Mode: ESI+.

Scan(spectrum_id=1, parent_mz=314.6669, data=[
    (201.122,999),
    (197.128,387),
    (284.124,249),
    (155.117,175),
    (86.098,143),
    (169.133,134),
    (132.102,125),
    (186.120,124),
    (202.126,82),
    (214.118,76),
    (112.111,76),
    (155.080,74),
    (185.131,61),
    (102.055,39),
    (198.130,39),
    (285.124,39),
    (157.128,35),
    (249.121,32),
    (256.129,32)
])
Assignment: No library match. No formula scored well. Small ions: 112.111 C7H14N+, 86.098 C5H12N+. Observed at 2.5 min.

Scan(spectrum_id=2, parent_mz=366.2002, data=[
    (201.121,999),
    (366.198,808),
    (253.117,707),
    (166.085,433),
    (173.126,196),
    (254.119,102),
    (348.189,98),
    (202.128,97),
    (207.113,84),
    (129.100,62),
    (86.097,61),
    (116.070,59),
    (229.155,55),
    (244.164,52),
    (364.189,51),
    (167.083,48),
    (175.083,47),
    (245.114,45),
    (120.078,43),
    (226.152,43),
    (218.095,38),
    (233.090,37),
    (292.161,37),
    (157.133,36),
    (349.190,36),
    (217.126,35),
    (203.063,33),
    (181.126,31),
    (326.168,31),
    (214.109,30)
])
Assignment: Tentative composition C18H28N3O5+. Observed at 2.5 min.
Chance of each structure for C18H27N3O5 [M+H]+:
- Leu-Ser-Phe, CC(C)CC(N)C(=O)NC(CO)C(=O)NC(Cc1ccccc1)C(=O)O (0.18)
- Ser-Leu-Phe, CC(C)CC(NC(=O)C(N)CO)C(=O)NC(Cc1ccccc1)C(=O)O (0.15)
- Ser-Ile-Phe, CCC(C)C(NC(=O)C(N)CO)C(=O)NC(Cc1ccccc1)C(=O)O (0.08)
- Ile-Ser-Phe, CCC(C)C(N)C(=O)NC(CO)C(=O)NC(Cc1ccccc1)C(=O)O (0.06)
- CC(C)CC(NC(=O)C(O)CN)C(=O)NC(Cc1ccccc1)C(=O)O (0.05)
- not listed (0.48)

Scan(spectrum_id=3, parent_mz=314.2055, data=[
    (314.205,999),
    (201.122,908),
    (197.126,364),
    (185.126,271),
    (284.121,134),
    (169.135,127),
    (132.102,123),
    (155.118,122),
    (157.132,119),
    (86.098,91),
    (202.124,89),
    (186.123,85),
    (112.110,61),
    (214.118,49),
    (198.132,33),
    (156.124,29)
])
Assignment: Composition C15H28N3O4+; not identified further. Class: Carboxylic acids and derivatives. This scan alone may not settle the call. Observed at 2.5 min.

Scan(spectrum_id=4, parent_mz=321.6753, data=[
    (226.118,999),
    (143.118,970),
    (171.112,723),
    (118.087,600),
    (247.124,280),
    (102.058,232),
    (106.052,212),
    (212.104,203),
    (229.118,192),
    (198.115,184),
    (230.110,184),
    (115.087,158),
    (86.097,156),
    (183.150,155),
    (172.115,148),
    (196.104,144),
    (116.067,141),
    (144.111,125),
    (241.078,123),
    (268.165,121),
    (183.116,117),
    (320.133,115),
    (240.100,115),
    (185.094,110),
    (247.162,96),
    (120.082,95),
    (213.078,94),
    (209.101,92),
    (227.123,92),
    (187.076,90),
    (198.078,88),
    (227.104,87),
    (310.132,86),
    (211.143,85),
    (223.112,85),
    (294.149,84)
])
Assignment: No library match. No formula scored well. Small ions: 118.087 C5H12NO2+, 115.087 C5H11N2O+, 86.097 C5H12N+. Commonly read as 86.097 (leucine or isoleucine immonium), though other structures fit. Observed at 2.5 min.

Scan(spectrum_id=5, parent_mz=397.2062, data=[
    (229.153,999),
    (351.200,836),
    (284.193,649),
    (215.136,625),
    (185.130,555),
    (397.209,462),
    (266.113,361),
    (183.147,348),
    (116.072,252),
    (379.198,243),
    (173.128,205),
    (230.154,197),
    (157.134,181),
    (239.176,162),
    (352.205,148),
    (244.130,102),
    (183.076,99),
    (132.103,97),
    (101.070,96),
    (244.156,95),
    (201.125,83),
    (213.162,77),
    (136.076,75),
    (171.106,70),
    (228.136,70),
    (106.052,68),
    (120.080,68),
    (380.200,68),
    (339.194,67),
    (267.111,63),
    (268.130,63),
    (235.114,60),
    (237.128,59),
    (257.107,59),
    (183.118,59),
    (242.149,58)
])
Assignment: Ion C18H29N4O6+, likely [M+H]+ of C18H28N4O6; structure open. Observed at 2.5 min.
Chance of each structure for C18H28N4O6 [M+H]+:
- CCC(C)C(NC(=O)C1CCCN1C(=O)CNC(=O)C1CCC(=O)N1)C(=O)O (in silico) (0.06)
- CC(C)CC(NC(=O)C1CCCN1C(=O)CNC(=O)C1CCC(=O)N1)C(=O)O (in silico) (0.04)
- not listed (0.90)

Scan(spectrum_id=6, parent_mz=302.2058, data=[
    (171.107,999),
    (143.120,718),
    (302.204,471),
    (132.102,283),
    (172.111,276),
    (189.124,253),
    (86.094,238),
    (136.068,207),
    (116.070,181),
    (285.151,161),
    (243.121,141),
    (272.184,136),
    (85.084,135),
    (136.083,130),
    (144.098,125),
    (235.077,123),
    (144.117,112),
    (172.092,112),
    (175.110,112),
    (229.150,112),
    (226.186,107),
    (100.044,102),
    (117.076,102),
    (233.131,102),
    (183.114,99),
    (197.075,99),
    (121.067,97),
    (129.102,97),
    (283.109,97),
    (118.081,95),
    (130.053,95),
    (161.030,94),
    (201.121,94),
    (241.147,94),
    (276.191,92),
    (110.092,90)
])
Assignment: Composition C14H28N3O4+; not identified further. This scan alone may not settle the call. Some main peaks are unassigned, so the spectrum may be mixed. Observed at 2.5 min.

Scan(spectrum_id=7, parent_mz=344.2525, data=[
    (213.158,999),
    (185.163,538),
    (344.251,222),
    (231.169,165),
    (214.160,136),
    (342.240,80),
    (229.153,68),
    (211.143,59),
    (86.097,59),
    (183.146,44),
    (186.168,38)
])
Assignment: [M+H]+ of C17H33N3O4; a weak lead is Ile-Val-Leu, CCC(C)C(N)C(=O)NC(C(=O)NC(CC(C)C)C(=O)O)C(C)C or something close to it. Observed at 2.7 min.

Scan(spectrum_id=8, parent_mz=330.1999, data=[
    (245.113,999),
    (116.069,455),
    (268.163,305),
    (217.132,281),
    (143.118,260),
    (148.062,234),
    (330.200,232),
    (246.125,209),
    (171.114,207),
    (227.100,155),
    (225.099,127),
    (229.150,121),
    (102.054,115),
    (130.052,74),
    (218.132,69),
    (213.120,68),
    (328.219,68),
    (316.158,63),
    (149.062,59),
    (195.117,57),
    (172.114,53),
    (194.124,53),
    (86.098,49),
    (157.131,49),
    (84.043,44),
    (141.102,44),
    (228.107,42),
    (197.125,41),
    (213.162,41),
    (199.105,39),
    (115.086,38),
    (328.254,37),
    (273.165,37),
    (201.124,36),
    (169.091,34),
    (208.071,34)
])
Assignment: Ion C15H28N3O5+, likely [M+H]+ of C15H27N3O5; structure open. Observed at 2.7 min.

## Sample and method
Organism: Staphylococcus cohnii
Instrument: maXis
This injection: setting: healthy human skin isolate; extract: methanol; medium: Tryptic Soy Broth; material: bacterial culture supernatant extract
Title: Staphylococcus healthy skin isolates
